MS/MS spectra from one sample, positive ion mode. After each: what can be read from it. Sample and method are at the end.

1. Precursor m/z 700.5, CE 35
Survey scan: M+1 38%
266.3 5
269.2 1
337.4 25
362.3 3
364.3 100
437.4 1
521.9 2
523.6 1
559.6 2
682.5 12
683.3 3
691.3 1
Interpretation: Best ion formula, uncertain: C39H75NO7P+. This ion alone may not settle the call. Observed at 5023 s.

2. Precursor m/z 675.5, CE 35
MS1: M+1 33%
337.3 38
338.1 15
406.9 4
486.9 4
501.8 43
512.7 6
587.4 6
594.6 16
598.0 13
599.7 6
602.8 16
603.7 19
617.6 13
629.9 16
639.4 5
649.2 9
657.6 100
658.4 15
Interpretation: Likely inorganic or metal-containing ion. Observed at 5046 s.

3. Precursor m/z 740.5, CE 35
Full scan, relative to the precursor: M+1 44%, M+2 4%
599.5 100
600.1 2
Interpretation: Best ion formula, uncertain: C41H75NO8P+. Observed at 5050 s.

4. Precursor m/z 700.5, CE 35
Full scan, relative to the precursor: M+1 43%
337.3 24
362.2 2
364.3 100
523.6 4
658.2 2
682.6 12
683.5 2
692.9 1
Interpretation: Best ion formula, uncertain: C39H75NO7P+. This ion alone may not settle the call. Observed at 5074 s.

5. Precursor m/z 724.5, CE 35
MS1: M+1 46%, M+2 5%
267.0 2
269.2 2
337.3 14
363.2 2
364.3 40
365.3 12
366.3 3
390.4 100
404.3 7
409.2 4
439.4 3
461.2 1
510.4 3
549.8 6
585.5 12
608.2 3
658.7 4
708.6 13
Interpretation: Best ion formula, uncertain: C41H75NO7P+. Likely class: Glycerophospholipids. This scan alone may not settle the call. Observed at 5096 s.

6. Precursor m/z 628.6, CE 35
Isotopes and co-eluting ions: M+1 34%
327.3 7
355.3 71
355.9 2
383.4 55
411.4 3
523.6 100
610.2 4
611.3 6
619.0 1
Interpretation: Best ion formula, uncertain: C37H74NO6+. Observed at 5101 s.

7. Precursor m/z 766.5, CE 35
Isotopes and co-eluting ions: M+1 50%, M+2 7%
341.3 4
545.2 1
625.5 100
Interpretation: Best ion formula, uncertain: C43H77NO8P+. Likely class: Glycerophospholipids. Observed at 5106 s.

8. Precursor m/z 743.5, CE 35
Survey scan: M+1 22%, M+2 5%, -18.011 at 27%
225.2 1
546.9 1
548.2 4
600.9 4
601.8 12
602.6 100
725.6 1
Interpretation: Tentatively the lipid PE 36:3 (C41H76NO8P, [M+H]+). What was isolated is the M+1 isotope of that ion. Observed at 5112 s.

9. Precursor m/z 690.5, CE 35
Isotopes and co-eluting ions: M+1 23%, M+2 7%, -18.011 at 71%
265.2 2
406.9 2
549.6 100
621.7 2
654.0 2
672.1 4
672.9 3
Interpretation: Likely inorganic or metal-containing ion. Observed at 5113 s.

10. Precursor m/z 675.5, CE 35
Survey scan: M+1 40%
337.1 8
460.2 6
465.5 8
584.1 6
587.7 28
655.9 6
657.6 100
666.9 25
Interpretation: Likely inorganic or metal-containing ion. Observed at 5118 s.

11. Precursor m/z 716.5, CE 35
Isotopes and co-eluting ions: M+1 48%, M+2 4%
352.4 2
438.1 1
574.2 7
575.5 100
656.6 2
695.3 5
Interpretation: Best ion formula, uncertain: C39H75NO8P+. Observed at 5121 s.

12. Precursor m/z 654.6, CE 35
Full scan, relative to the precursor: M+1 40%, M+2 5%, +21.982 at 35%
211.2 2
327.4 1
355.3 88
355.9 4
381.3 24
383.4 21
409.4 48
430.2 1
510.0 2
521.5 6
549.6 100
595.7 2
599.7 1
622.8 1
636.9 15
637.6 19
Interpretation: Best ion formula, uncertain: C39H76NO6+. This scan alone may not settle the call. Observed at 5129 s.

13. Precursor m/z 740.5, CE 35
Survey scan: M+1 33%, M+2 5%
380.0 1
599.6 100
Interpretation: Best ion formula, uncertain: C39H76NNaO8P+. This ion alone may not settle the call. Observed at 5148 s.

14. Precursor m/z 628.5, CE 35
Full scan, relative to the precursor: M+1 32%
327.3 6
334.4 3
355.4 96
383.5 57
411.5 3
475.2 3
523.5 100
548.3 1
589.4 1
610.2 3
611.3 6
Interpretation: Best ion formula, uncertain: C37H74NO6+. Observed at 5149 s.

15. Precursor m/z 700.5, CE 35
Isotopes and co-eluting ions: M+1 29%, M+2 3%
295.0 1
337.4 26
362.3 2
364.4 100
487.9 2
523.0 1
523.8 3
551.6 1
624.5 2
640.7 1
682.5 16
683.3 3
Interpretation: Best ion formula, uncertain: C39H75NO7P+. This ion alone may not settle the call. Observed at 5151 s.

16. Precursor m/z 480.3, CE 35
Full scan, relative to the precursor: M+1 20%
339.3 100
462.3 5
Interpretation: Best ion formula, uncertain: C23H47NO7P+. Observed at 5176 s.

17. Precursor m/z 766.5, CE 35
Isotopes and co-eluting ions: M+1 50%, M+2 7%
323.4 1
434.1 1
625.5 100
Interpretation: Best ion formula, uncertain: C43H77NO8P+. This scan alone may not settle the call. Observed at 5180 s.

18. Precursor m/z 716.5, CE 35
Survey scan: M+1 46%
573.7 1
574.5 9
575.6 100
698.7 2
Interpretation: Tentatively the lipid PE 34:2 (C39H74NO8P, [M+H]+). Observed at 5183 s.

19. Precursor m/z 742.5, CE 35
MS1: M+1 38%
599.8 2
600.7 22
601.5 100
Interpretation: Best ion formula, uncertain: C41H77NO8P+. This scan alone may not settle the call. Observed at 5197 s.

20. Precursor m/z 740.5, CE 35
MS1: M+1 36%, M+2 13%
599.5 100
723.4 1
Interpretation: Best ion formula, uncertain: C41H75NO8P+. Observed at 5197 s.

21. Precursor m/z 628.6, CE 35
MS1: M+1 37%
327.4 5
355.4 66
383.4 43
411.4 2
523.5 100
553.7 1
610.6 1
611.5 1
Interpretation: Best ion formula, uncertain: C37H74NO6+. This scan alone may not settle the call. Observed at 5201 s.

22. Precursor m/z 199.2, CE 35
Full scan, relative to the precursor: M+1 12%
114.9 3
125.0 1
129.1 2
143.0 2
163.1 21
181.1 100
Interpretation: Best ion formula, uncertain: C12H23O2+. Observed at 5217 s.

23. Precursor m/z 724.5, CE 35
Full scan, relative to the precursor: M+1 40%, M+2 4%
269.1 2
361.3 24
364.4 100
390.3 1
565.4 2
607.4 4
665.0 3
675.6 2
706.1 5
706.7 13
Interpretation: Best ion formula, uncertain: C41H75NO7P+. This scan alone may not settle the call. Observed at 5219 s.

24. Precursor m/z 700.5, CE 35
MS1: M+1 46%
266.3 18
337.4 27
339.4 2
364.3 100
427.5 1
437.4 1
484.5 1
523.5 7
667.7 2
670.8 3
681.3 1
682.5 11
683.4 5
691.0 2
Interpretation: Best ion formula, uncertain: C39H75NO7P+. This ion alone may not settle the call. Observed at 5221 s.

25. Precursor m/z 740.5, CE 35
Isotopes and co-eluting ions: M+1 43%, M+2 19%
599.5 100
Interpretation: Best ion formula, uncertain: C39H76NNaO8P+. This ion alone may not settle the call. Observed at 5223 s.

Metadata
Listed for the study as a whole: food metagenome, blank sample
Mass spectrometer: LTQ-FT (Thermo Fisher Scientific)
Run details: organism: food metagenome; food: Cheeses (processed)
Title: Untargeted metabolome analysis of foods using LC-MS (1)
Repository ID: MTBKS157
